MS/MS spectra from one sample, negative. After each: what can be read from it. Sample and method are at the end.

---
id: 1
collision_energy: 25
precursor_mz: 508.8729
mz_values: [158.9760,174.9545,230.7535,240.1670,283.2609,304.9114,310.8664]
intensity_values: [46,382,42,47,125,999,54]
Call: Reads as inorganic or metal-containing ion. Eluted at 145 s.

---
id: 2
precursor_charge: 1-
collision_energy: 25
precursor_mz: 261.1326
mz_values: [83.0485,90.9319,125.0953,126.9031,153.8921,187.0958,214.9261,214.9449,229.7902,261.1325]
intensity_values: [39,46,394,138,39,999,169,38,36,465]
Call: Tentative composition C12H21O6-. A better scan would help confirm this. Eluted at 145 s.
Peak assignments: 261.1325 C12H21O6- (precursor); 187.0958 C9H15O4- (C3H6O2 lost); 125.0953 C8H13O- (C4H8O5 lost)

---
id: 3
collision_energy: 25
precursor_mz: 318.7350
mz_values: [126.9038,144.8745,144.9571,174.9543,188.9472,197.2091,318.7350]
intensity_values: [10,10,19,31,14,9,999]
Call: Reads as inorganic or metal-containing ion. Eluted at 146 s.

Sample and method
Organism or sample type: Mus musculus
Instrument: Thermo Q Exactive Plus Orbitrap
Time: 16 weeks
Method: negative mode, reversed phase C18
Genotype: LBP overexpression knock-in (LBP KI/KI)
Treatment: normal diet
Material: liver
Sample metadata: chromatography: Reversed phase; ACQUITY UPLC CSH C18 (100 x 2.1mm,1.7um)
Project: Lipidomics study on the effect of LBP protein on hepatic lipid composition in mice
